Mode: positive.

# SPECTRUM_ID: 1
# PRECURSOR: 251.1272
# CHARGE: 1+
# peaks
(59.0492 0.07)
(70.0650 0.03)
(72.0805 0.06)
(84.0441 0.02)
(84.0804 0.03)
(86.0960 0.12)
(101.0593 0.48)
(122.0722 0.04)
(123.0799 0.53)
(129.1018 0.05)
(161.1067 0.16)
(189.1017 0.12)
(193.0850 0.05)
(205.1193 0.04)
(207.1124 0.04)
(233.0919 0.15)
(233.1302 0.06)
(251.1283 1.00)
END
Low-mass fragments fit 161.1067 C10H13N2+, 129.1018 C6H13N2O+, 123.0799 C8H11O+, 101.0593 C5H9O2+, 86.0960 C5H12N+, 84.0804 C5H10N+, 72.0805 C4H10N+, 70.0650 C4H8N+, 59.0492 C3H7O+. No formula scored well. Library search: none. Observed at 2.5 min.

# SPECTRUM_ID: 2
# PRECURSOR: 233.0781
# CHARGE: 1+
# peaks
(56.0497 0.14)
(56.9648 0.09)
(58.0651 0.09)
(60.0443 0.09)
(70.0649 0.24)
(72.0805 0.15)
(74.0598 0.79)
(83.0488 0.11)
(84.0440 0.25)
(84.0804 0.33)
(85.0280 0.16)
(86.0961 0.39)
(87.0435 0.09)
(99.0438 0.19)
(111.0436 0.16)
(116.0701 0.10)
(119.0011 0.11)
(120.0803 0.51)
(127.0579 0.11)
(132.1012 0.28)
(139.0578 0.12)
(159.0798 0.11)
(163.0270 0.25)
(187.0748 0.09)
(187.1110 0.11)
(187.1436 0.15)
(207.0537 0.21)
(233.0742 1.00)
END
Low-mass fragments fit 116.0701 C5H10NO2+, 111.0436 C6H7O2+, 99.0438 C5H7O2+, 87.0435 C4H7O2+, 86.0961 C5H12N+, 85.0280 C4H5O2+, 84.0804 C5H10N+, 84.0440 C4H6NO+, 83.0488 C5H7O+, 74.0598 C3H8NO+, 72.0805 C4H10N+, 70.0649 C4H8N+, 60.0443 C2H6NO+, 58.0651 C3H8N+, 56.0497 C3H6N+. No formula scored well. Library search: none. Observed at 2.6 min.

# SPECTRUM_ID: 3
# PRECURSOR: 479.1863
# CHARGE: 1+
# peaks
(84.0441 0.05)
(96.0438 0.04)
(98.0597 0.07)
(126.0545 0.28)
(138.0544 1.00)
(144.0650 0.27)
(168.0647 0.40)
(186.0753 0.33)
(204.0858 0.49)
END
Likely (NAG)(NAM)-None, CC(=O)NC1C(OC2C(CO)OC(O)C(NC(C)=O)C2OC(C)C(=O)O)OC(CO)C(O)C1O or a close isomer (C19H32N2O13, [M+H-H2O]+). Likely class: Organooxygen compounds. Observed at 2.5 min.
Assigned peaks: m/z 204.0858 C8H14NO5+ | m/z 186.0753 C8H12NO4+ | m/z 168.0647 C8H10NO3+ | m/z 144.0650 C6H10NO3+ | m/z 138.0544 C7H8NO2+ | m/z 126.0545 C6H8NO2+ | m/z 98.0597 C5H8NO+ | m/z 96.0438 C5H6NO+ | m/z 84.0441 C4H6NO+
Candidates, with the chance of each: (NAG)(NAM)-None, CC(=O)NC1C(OC2C(CO)OC(O)C(NC(C)=O)C2OC(C)C(=O)O)OC(CO)C(O)C1O as [M+H-H2O]+: 0.48 | (NAG)(anNAM)-None, CC(=O)NC1C(OC2C3COC(O3)C(NC(C)=O)C2OC(C)C(=O)O)OC(CO)C(O)C1O as [M+H]+: 0.07 | beta-MurNAc-(1->4)-GlcpNAc, CC(=O)NC1C(O)OC(CO)C(OC2OC(CO)C(O)C(OC(C)C(=O)O)C2NC(C)=O)C1O as [M+H-H2O]+: 0.07 | CC(=O)NC1C(OC(=O)C(C)OC2C(O)C(CO)OC(O)C2NC(C)=O)OC(CO)C(O)C1O as [M+H-H2O]+: 0.03 | not listed: 0.35

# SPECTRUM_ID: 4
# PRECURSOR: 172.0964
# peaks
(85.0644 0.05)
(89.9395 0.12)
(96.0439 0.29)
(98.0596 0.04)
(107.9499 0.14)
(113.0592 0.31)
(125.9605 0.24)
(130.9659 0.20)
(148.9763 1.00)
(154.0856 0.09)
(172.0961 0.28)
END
Ion formula probably C8H14NO3+. Some main peaks are unassigned, so the spectrum may be mixed. Observed at 2.6 min.

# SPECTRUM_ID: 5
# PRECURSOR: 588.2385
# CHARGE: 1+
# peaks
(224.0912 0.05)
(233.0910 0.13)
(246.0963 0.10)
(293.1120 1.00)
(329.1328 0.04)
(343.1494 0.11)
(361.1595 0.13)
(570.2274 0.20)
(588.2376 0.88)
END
Losses from the precursor: H2O to 570.2274. Ranked ion formulas (unconfirmed): C25H38N3O13+ (94% of fragment height). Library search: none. Observed at 2.6 min.

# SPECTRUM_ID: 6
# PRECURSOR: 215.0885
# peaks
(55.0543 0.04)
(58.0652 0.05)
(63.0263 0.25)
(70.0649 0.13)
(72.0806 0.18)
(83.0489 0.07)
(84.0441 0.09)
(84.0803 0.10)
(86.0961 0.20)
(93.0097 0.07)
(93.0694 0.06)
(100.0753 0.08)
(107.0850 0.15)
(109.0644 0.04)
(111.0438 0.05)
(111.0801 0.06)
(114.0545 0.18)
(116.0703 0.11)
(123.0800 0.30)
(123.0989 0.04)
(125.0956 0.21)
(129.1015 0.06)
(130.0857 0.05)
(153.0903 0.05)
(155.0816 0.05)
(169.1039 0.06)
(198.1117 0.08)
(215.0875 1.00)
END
Low-mass fragments fit 155.0816 C7H11N2O2+, 84.0803 C5H10N+, 84.0441 C4H6NO+, 72.0806 C4H10N+, 70.0649 C4H8N+, 58.0652 C3H8N+, 55.0543 C4H7+. No formula scored well. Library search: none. Observed at 2.6 min.

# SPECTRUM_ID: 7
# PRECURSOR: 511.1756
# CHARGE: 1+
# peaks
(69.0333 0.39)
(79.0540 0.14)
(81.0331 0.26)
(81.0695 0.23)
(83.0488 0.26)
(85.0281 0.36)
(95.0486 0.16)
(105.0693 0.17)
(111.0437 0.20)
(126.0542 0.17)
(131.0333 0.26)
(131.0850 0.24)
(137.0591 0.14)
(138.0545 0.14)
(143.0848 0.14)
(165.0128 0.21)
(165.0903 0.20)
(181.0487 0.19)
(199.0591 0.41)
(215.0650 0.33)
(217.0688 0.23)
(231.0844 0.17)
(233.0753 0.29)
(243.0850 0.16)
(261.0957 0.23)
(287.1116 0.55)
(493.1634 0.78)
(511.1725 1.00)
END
Low-mass fragments fit 143.0848 C11H11+, 138.0545 C7H8NO2+, 131.0850 C10H11+, 126.0542 C6H8NO2+, 111.0437 C6H7O2+, 105.0693 C8H9+, 95.0486 C6H7O+, 85.0281 C4H5O2+, 83.0488 C5H7O+, 81.0695 C6H9+, 81.0331 C5H5O+, 79.0540 C6H7+, 69.0333 C4H5O+. No formula scored well. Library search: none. Observed at 2.6 min.

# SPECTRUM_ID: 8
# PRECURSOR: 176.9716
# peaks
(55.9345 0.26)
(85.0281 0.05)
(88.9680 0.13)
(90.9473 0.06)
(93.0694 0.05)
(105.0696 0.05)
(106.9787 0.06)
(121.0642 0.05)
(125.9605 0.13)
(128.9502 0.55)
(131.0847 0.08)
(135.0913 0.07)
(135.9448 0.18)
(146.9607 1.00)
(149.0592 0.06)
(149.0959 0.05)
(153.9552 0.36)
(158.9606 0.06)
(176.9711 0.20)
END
Reads as inorganic or metal-containing ion. Observed at 2.5 min.

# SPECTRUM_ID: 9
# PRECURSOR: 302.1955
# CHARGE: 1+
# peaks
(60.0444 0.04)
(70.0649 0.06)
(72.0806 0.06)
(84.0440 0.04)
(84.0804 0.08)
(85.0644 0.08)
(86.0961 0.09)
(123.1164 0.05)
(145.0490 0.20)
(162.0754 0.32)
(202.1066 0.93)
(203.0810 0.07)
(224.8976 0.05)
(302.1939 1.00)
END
[M+H]+ of C15H27NO5; a weak lead is CC1(C)CC(O)CC(C)(C)N1CCOC(=O)CCC(=O)O or something close to it. Observed at 2.7 min.
Assigned peaks: m/z 302.1939 C15H28NO5+ precursor | m/z 202.1066 C9H16NO4+ (C6H12O lost) | m/z 162.0754 C6H12NO4+ (C9H16O lost) | m/z 145.0490 C6H9O4+ (C9H19NO lost) | m/z 123.1164 C9H15+ (C6H13NO5 lost) | m/z 86.0961 C5H12N+ | m/z 85.0644 C5H9O+ | m/z 84.0804 C5H10N+ | m/z 84.0440 C4H6NO+ | m/z 72.0806 C4H10N+ | m/z 70.0649 C4H8N+ | m/z 60.0444 C2H6NO+
Candidates for C15H27NO5 [M+H]+, with the chance of each: CC1(C)CC(O)CC(C)(C)N1CCOC(=O)CCC(=O)O: 0.41 | not listed: 0.59

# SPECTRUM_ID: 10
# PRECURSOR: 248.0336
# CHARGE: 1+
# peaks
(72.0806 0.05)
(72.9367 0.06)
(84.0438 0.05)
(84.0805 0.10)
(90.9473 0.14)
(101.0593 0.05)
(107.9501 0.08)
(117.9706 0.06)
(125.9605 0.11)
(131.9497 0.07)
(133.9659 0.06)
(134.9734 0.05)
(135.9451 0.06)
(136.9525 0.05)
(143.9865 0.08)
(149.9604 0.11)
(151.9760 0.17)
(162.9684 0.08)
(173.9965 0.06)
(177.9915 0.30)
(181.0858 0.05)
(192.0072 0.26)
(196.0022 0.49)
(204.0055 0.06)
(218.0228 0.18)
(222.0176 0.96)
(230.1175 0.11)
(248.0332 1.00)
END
Losses from the precursor: CH2O to 218.0228. Low-mass fragments fit 101.0593 C5H9O2+, 84.0805 C5H10N+, 84.0438 C4H6NO+, 72.0806 C4H10N+. Ranked ion formulas (unconfirmed): C7H10N3O5S+ (66% of fragment height). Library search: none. Observed at 2.6 min.

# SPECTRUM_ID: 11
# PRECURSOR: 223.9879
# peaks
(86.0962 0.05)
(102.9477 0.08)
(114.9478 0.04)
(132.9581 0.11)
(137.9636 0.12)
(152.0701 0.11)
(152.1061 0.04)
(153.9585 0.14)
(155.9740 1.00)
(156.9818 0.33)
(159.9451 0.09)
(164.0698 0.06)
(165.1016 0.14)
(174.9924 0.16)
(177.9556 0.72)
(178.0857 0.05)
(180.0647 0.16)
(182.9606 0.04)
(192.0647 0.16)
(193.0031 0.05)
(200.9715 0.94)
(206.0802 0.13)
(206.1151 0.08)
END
Reads as inorganic or metal-containing ion. Observed at 2.5 min.

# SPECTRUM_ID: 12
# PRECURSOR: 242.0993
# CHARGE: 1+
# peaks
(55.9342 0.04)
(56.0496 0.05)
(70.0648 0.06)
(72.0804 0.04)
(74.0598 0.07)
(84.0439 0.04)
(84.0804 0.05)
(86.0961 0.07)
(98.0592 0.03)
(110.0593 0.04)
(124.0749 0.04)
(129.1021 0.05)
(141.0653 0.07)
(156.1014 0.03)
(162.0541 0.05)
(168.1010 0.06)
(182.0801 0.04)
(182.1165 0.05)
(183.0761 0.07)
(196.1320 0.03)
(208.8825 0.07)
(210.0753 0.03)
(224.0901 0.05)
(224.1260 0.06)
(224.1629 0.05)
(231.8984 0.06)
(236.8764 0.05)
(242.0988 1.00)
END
Likely formula C9H17NO5 ([M+Na]+, ion C9H17NNaO5+). Likely class: Organooxygen compounds. This ion alone may not settle the call. Observed at 2.5 min.
Assigned peaks: m/z 242.0988 C9H17NNaO5+ precursor | m/z 182.0801 C9H12NO3+ (H5NaO2 lost) | m/z 168.1010 C9H14NO2+ (H3NaO3 lost) | m/z 156.1014 C8H14NO2+ (CH3NaO3 lost) | m/z 124.0749 C7H10NO+ (C2H7NaO4 lost) | m/z 110.0593 C6H8NO+ (C3H9NaO4 lost) | m/z 98.0592 C5H8NO+ (C4H9NaO4 lost) | m/z 86.0961 C5H12N+ (C4H5NaO5 lost) | m/z 84.0804 C5H10N+ (C4H7NaO5 lost) | m/z 84.0439 C4H6NO+ (C5H11NaO4 lost) | m/z 74.0598 C3H8NO+ (C6H9NaO4 lost) | m/z 72.0804 C4H10N+ (C5H7NaO5 lost) | m/z 70.0648 C4H8N+ (C5H9NaO5 lost) | m/z 56.0496 C3H6N+ (C6H11NaO5 lost)

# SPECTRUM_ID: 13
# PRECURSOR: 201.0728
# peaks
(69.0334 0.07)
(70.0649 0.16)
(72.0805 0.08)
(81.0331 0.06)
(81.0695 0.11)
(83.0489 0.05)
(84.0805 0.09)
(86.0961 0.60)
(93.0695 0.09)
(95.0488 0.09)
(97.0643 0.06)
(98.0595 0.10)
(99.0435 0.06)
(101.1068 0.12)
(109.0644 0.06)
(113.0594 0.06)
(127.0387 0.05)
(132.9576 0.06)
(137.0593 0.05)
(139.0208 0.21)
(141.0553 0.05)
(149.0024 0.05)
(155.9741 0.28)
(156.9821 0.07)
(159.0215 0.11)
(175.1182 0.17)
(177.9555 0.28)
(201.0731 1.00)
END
Low-mass fragments fit 127.0387 C6H7O3+, 98.0595 C5H8NO+, 70.0649 C4H8N+. No formula scored well. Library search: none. Observed at 2.7 min.

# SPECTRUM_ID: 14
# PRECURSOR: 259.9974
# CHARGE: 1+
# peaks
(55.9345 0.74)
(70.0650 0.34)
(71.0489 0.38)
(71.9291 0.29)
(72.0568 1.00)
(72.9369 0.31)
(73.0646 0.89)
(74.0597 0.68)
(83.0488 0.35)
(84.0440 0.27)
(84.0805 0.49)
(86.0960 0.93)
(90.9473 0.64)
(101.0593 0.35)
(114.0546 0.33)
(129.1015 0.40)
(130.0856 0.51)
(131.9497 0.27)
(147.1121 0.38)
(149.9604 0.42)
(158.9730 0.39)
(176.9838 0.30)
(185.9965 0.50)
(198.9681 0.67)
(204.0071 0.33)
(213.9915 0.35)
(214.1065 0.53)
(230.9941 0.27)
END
Reads as iron adduct ion (FeC8H12O6+). Observed at 2.5 min.

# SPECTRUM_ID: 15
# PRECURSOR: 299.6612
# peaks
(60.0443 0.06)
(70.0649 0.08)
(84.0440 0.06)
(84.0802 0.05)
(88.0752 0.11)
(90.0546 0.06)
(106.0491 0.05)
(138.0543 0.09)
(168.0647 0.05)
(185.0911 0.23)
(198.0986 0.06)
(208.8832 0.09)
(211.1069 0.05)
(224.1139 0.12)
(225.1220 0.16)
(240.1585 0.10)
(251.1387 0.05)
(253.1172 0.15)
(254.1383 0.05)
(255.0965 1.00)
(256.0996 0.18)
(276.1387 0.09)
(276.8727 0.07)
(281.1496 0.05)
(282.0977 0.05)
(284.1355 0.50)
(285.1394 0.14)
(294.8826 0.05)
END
Low-mass fragments fit 90.0546 C3H8NO2+, 88.0752 C4H10NO+, 84.0802 C5H10N+, 84.0440 C4H6NO+, 70.0649 C4H8N+, 60.0443 C2H6NO+. No formula scored well. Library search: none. Observed at 2.7 min.

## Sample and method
Source given for the study: environmental samples
Run details: material: algae extract 15% in marine DOM; extract: PPL solid-phase extraction; method: laboratory 16
Study: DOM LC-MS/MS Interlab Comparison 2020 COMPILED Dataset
